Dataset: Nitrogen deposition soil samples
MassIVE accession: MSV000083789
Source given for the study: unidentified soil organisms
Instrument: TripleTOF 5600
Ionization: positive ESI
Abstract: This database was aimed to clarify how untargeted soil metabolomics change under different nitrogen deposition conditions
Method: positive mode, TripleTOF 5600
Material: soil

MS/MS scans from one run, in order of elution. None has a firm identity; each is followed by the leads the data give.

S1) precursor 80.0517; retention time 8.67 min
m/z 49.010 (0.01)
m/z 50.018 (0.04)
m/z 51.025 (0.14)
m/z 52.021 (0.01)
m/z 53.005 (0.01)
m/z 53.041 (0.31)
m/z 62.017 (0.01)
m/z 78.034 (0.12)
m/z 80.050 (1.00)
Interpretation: The ion is C5H6N+.

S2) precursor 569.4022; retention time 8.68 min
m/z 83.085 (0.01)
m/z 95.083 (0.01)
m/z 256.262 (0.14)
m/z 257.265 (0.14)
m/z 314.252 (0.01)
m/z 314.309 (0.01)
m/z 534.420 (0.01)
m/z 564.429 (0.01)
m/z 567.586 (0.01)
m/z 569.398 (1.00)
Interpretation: The ion is C30H58NaO8+. This ion alone may not settle the call.

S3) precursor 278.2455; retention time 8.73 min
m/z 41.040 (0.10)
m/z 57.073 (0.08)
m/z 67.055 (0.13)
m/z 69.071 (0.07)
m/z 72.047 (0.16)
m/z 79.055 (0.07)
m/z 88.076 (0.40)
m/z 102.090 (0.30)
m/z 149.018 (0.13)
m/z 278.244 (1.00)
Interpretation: [M+Na]+ of C16H33NO; probably Palmitamide, CCCCCCCCCCCCCCCC(N)=O or a near isomer. Likely class: Fatty Acyls. This ion alone may not settle the call.
Fragment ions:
  278.244 C16H33NNaO+ precursor
  102.090 C5H12NO+
  88.076 C4H10NO+
  79.055 C6H7+
  69.071 C5H9+
  67.055 C5H7+
  41.040 C3H5+

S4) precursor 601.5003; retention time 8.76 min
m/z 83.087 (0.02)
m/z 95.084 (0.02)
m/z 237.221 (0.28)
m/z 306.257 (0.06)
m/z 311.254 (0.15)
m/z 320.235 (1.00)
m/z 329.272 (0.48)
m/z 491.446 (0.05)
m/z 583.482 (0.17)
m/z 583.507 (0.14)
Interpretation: Tentative composition C35H69O7+.
Fragment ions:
  491.446 C32H59O3+
  329.272 C19H37O4+
  237.221 C16H29O+

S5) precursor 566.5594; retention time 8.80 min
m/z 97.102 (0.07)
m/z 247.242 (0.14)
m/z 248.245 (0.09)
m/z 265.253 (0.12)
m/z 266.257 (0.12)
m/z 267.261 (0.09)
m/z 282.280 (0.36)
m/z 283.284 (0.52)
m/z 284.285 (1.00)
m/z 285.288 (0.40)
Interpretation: Low-mass fragments fit 97.102 C7H13+.

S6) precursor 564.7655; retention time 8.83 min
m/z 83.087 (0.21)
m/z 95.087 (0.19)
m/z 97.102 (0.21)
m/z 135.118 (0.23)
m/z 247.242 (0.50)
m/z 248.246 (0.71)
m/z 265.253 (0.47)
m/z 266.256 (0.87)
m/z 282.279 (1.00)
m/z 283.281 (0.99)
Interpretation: Low-mass fragments fit 135.118 C10H15+, 97.102 C7H13+, 95.087 C7H11+, 83.087 C6H11+.

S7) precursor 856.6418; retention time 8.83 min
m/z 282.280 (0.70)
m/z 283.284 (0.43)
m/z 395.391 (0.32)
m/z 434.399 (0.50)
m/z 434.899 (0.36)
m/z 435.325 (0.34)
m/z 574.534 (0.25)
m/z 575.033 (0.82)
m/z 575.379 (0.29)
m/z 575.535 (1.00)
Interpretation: Unassigned.

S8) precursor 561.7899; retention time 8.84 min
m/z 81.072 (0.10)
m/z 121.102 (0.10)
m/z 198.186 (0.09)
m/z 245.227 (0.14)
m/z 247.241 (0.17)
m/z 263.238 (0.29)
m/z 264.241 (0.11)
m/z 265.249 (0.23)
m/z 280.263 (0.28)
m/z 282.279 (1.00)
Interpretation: Low-mass fragments fit 121.102 C9H13+.

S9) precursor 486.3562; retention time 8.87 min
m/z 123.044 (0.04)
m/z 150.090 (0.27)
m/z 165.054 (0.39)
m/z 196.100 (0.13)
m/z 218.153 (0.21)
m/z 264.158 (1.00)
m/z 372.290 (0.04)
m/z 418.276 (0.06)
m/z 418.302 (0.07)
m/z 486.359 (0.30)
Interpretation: Likely Melearoride A, CCCCCC1CCC(C)CCCCC(=O)N(C)C(Cc2ccc(OCC=C(C)C)cc2)C(=O)O1 (C30H47NO4, [M+H]+).
Chance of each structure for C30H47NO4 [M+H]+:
  Melearoride A, CCCCCC1CCC(C)CCCCC(=O)N(C)C(Cc2ccc(OCC=C(C)C)cc2)C(=O)O1: 0.74
  none of these: 0.26
Fragment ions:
  486.359 C30H48NO4+ precursor
  372.290 C24H38NO2+
  264.158 C15H22NO3+
  218.153 C14H20NO+
  165.054 C9H9O3+
  150.090 C9H12NO+
  123.044 C7H7O2+

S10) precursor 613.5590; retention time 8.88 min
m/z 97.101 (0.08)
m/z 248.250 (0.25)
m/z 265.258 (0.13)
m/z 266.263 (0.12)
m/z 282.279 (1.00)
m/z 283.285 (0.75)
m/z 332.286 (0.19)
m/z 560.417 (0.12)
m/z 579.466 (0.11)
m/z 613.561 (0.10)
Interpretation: Low-mass fragments fit 97.101 C7H13+.

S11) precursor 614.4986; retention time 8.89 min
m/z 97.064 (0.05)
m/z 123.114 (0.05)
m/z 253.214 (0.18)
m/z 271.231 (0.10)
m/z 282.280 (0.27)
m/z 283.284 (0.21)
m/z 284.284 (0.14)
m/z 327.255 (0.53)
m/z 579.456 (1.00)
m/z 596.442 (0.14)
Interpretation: The ion is C35H68NO7+.

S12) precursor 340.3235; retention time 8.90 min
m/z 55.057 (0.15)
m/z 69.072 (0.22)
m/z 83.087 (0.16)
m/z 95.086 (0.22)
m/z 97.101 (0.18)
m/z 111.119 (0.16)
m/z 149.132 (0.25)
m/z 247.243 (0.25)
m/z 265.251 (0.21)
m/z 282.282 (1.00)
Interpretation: Low-mass fragments fit 97.101 C7H13+, 95.086 C7H11+, 83.087 C6H11+.

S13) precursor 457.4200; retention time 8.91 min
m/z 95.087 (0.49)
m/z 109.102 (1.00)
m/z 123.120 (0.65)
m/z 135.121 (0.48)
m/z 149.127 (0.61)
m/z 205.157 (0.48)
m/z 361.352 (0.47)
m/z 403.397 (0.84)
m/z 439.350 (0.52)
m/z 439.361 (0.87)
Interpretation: Low-mass fragments fit 109.102 C8H13+.

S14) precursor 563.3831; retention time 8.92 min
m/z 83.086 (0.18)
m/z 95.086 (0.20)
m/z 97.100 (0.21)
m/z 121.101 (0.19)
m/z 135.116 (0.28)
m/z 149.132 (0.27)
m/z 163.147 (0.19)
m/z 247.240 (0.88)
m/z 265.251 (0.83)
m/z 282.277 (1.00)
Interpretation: Low-mass fragments fit 97.100 C7H13+, 95.086 C7H11+, 83.086 C6H11+.

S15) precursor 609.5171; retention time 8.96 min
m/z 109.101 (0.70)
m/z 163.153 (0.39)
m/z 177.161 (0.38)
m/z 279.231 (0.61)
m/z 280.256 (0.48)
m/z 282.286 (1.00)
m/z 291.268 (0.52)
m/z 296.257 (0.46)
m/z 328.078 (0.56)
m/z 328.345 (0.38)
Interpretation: Unknown.

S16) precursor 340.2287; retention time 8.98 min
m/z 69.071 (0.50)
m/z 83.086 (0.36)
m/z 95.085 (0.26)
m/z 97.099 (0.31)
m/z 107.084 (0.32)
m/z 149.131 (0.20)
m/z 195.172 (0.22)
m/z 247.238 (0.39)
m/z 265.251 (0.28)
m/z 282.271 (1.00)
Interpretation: Low-mass fragments fit 83.086 C6H11+, 69.071 C5H9+.

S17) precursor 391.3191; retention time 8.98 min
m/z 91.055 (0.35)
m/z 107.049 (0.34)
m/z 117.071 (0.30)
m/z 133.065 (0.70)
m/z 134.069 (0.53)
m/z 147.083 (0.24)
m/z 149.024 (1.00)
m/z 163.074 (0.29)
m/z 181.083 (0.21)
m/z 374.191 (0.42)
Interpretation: Low-mass fragments fit 91.055 C7H7+.

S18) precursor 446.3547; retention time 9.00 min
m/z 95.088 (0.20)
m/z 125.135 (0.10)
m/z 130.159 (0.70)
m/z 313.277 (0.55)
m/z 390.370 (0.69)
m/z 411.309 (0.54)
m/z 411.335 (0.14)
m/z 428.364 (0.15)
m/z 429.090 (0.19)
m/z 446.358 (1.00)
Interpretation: Low-mass fragments fit 130.159 C8H20N+.

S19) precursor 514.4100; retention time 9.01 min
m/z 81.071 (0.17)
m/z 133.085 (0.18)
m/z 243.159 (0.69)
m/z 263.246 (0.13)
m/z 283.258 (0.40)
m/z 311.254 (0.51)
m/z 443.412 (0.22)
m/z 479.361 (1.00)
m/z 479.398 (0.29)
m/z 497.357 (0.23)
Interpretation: Tentative composition C29H56NO6+. This ion alone may not settle the call.

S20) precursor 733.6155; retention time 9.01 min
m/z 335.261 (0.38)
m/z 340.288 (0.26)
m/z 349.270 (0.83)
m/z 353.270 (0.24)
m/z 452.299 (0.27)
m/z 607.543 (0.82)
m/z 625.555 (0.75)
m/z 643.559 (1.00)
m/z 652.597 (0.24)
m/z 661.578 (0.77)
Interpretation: No annotation.

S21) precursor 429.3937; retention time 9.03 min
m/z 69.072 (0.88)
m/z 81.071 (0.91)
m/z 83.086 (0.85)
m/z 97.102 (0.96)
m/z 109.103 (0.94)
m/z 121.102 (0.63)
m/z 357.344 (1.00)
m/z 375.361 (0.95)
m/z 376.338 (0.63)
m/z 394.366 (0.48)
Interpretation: Tentative composition C26H53O4+.

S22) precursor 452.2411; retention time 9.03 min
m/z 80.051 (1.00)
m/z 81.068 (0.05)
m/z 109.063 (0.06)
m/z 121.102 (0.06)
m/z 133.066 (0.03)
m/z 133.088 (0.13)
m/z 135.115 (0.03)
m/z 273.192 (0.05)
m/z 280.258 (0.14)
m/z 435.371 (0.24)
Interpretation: Low-mass fragments fit 121.102 C9H13+, 80.051 C5H6N+.

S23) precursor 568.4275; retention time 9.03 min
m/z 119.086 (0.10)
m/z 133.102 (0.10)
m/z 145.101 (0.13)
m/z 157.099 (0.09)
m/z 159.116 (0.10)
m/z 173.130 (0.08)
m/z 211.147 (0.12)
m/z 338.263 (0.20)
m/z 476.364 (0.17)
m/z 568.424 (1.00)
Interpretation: Low-mass fragments fit 133.102 C10H13+, 119.086 C9H11+.

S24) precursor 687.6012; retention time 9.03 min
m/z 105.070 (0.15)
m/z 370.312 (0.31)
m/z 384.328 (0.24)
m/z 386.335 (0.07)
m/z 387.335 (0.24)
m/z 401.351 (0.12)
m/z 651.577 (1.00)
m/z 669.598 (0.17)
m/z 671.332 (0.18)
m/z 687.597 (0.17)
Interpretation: Losses from the precursor: 2 H2O to 651.577. Low-mass fragments fit 105.070 C8H9+. Tentative formulas, best first: C43H79N2O4+ 0.10.

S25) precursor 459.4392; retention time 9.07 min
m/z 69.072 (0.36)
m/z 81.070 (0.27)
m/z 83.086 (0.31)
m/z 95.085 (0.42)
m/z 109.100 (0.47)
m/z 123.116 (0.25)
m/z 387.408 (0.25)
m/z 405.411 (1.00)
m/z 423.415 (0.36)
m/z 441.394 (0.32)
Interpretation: Losses from the precursor: 3 H2O to 405.411. Tentative formulas, best first: C28H59O4+ 0.79. Top candidate: [M+H]+ of C28H58O4. Under C28H59O4+: assigned ions: 405.411 C28H53O+, 123.116 C9H15+, 109.100 C8H13+, 95.085 C7H11+, 83.086 C6H11+, 81.070 C6H9+.

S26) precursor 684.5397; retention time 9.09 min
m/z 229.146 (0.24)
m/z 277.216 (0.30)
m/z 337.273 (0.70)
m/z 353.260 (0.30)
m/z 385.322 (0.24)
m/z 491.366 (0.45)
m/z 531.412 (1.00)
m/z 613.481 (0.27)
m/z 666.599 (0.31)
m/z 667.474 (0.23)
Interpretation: Not annotated.

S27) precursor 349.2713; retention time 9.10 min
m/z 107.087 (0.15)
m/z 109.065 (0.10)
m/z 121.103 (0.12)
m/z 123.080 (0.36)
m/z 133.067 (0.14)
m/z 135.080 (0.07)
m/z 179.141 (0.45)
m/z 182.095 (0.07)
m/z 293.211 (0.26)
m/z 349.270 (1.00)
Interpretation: Losses from the precursor: C4H8 to 293.211. Low-mass fragments fit 121.103 C9H13+.

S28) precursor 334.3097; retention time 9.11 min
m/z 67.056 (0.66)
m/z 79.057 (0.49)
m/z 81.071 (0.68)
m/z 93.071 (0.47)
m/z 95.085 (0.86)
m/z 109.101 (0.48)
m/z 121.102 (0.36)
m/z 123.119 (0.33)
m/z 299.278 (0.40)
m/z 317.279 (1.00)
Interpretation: The ion is C22H40NO+.
Fragment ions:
  121.102 C9H13+
  109.101 C8H13+
  95.085 C7H11+
  93.071 C7H9+
  81.071 C6H9+

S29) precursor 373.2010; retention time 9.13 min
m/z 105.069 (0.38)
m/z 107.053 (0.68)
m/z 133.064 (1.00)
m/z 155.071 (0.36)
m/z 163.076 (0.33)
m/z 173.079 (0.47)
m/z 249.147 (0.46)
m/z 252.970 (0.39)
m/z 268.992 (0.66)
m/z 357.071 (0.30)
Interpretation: Tentative composition C22H29O5+.

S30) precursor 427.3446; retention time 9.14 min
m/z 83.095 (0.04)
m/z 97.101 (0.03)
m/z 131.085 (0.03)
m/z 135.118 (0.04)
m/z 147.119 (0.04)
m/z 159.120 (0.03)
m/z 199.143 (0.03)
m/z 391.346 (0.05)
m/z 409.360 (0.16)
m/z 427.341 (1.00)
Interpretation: Low-mass fragments fit 135.118 C10H15+, 97.101 C7H13+.

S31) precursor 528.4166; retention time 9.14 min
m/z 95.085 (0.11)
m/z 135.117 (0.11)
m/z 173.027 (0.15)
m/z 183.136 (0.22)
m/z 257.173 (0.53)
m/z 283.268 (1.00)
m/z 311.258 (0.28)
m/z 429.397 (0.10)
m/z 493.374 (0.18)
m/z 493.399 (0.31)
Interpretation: Low-mass fragments fit 135.117 C10H15+.

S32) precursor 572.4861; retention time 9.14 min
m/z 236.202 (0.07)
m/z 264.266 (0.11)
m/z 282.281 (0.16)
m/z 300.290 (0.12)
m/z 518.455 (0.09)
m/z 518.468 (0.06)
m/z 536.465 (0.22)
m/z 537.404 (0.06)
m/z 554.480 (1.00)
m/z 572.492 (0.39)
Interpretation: Tentatively the lipid Cer 33:1;O5 (C33H65NO6, [M+H]+).
Fragment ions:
  572.492 C33H66NO6+ precursor
  554.480 C33H64NO5+ loss of H2O
  536.465 C33H62NO4+ loss of 2 H2O
  518.455 C33H60NO3+ loss of 3 H2O
  300.290 C18H38NO2+
  282.281 C18H36NO+
  236.202 C15H26NO+

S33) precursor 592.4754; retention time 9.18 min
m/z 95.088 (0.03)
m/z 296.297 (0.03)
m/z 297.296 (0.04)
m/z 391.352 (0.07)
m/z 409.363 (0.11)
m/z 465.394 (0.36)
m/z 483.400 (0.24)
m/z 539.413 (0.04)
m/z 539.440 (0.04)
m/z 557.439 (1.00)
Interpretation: Tentatively bis[(2S)-2,3-dihydroxypropyl] hexacosanedioate, O=C(CCCCCCCCCCCCCCCCCCCCCCCCC(=O)OCC(O)CO)OCC(O)CO or a related isomer (C32H62O8, [M+NH4]+). Likely class: Glycerolipids.
Chance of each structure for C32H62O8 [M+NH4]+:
  bis[(2S)-2,3-dihydroxypropyl] hexacosanedioate, O=C(CCCCCCCCCCCCCCCCCCCCCCCCC(=O)OCC(O)CO)OCC(O)CO: 0.51
  O=C(CCCCCCCCCCCCCCCCCCCCCCCCC(=O)OC(CO)CO)OC(CO)CO (in silico): 0.03
  none of these: 0.46
Fragment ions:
  557.439 C32H61O7+ loss of H2O + NH3
  483.400 C29H55O5+
  465.394 C29H53O4+

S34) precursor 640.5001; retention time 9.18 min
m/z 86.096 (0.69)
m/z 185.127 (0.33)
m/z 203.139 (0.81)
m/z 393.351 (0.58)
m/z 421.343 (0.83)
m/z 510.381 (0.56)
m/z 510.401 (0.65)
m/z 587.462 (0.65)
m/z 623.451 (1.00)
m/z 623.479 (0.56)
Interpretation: Low-mass fragments fit 86.096 C5H12N+.
